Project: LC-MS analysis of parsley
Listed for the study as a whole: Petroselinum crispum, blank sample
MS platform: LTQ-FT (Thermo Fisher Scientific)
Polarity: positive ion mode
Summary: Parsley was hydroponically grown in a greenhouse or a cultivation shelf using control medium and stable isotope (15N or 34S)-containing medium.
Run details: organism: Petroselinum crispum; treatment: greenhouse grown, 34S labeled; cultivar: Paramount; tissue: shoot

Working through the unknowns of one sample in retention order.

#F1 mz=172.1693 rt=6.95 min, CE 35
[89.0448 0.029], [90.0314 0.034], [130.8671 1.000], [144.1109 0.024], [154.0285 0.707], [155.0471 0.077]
Best ion formula, uncertain: C10H22NO+. Some main peaks are unassigned, so the spectrum may be mixed.

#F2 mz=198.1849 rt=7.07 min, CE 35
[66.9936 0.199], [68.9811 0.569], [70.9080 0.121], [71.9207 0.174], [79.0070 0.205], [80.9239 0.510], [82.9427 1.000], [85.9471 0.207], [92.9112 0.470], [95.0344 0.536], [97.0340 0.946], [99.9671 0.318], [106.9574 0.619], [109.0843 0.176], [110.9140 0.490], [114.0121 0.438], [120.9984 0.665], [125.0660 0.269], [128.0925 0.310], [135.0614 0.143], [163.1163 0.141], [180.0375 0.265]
Best ion formula, uncertain: C12H24NO+. Some main peaks are unassigned, so the spectrum may be mixed.

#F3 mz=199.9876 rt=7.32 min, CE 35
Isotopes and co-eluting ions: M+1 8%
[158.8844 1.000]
Likely inorganic or metal-containing ion. Confidence 0.65.

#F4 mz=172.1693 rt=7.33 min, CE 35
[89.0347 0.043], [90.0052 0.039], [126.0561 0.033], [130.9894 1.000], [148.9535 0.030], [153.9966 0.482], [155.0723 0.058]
Best ion formula, uncertain: C10H22NO+. This scan alone may not settle the call. Some main peaks are unassigned, so the spectrum may be mixed. The spectrum may be mixed.

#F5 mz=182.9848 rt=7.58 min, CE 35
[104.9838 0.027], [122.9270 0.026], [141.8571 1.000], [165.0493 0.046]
Likely inorganic or metal-containing ion. Confidence 0.65. The spectrum may be mixed.

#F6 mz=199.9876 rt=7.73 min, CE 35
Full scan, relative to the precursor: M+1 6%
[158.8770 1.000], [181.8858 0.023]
Likely inorganic or metal-containing ion. Confidence 0.65.

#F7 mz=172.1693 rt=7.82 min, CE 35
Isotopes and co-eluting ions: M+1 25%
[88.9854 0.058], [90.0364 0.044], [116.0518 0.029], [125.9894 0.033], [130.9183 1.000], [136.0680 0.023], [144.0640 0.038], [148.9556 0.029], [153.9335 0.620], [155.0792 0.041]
Best ion formula, uncertain: C10H22NO+. Some main peaks are unassigned, so the spectrum may be mixed.

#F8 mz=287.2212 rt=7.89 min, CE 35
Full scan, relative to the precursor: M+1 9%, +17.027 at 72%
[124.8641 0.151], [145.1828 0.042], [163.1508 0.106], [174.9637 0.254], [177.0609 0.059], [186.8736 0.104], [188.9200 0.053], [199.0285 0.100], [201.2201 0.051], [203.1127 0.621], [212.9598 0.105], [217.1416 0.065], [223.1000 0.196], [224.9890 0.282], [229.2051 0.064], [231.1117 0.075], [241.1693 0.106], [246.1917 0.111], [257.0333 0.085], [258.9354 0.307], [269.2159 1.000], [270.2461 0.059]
Best ion formula, uncertain: C16H31O4+. Some main peaks are unassigned, so the spectrum may be mixed.

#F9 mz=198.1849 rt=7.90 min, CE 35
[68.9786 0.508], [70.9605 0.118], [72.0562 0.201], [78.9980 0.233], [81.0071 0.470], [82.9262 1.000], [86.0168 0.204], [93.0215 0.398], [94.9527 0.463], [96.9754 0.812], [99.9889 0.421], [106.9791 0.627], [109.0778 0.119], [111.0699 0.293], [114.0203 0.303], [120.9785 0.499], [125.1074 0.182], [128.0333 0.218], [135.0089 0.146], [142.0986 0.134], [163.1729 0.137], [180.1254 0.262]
Best ion formula, uncertain: C12H24NO+. Some main peaks are unassigned, so the spectrum may be mixed.

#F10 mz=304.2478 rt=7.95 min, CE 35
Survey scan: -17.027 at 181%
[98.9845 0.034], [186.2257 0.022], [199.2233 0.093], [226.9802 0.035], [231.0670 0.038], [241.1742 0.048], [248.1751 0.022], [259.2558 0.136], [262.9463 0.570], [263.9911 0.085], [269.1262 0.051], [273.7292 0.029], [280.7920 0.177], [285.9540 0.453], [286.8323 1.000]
Best ion formula, uncertain: C16H34NO4+. Another ion of the same compound would help confirm this. Some main peaks are unassigned, so the spectrum may be mixed.

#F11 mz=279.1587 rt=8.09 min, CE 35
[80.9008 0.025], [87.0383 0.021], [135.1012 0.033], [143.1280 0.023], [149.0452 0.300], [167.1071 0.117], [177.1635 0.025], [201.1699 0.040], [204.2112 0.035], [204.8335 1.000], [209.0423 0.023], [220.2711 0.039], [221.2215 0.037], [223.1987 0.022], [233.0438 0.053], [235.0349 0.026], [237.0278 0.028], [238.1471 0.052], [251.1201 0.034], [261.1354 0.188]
Best ion formula, uncertain: C16H23O4+. Some main peaks are unassigned, so the spectrum may be mixed.

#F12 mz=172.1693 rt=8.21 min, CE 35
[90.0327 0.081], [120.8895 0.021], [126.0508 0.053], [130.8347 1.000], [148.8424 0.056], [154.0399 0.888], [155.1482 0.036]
Best ion formula, uncertain: C10H22NO+. This scan alone may not settle the call. Some main peaks are unassigned, so the spectrum may be mixed.

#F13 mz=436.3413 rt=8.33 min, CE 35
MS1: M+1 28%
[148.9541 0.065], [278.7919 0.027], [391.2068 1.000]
Best ion formula, uncertain: C26H46NO4+. Some main peaks are unassigned, so the spectrum may be mixed.

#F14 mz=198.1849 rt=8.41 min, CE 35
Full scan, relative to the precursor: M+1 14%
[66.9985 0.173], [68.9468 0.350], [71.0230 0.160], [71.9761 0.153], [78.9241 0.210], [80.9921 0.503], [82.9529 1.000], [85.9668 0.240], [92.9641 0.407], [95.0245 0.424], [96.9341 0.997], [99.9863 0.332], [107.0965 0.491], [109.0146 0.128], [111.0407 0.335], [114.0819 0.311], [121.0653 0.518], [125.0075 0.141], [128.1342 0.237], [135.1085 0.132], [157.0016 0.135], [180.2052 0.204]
No confident match or formula.

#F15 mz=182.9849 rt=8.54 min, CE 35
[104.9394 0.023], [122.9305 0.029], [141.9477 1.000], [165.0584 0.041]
Likely inorganic or metal-containing ion. Confidence 0.65. The spectrum may be mixed.

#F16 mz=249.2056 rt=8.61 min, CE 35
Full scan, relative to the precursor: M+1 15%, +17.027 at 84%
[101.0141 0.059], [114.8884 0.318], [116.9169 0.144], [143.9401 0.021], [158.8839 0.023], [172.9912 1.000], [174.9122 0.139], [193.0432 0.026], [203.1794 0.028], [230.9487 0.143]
Likely inorganic or metal-containing ion. This scan alone may not settle the call. Confidence 0.78.

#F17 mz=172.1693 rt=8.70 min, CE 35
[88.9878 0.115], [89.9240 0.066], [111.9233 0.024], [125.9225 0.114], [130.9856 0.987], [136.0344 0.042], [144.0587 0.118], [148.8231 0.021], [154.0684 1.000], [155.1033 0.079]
Best ion formula, uncertain: C10H22NO+. Some main peaks are unassigned, so the spectrum may be mixed.

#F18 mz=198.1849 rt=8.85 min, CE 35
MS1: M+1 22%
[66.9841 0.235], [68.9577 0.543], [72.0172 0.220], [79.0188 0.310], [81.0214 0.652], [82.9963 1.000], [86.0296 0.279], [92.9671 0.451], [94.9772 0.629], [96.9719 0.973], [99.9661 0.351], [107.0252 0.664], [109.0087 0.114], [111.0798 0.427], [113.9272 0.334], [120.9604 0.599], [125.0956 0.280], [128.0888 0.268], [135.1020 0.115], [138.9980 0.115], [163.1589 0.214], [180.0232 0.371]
Best ion formula, uncertain: C12H24NO+. Some main peaks are unassigned, so the spectrum may be mixed.

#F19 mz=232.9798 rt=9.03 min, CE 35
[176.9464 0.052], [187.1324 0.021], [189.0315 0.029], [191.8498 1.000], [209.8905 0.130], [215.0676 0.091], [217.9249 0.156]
Likely inorganic or metal-containing ion. Confidence 0.65.

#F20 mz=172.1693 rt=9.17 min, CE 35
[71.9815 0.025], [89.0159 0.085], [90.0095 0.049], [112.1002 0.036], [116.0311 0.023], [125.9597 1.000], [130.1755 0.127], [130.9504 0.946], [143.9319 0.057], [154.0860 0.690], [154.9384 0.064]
Best ion formula, uncertain: C10H22NO+. Some main peaks are unassigned, so the spectrum may be mixed. The spectrum may be mixed.

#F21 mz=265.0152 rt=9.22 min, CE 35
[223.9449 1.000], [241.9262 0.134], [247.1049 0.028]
Likely inorganic or metal-containing ion. This scan alone may not settle the call. Confidence 0.78.

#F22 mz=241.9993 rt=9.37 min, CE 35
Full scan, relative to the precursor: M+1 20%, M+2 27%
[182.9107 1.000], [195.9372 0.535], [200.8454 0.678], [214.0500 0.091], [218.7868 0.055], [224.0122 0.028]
Likely inorganic or metal-containing ion. Confidence 0.65.
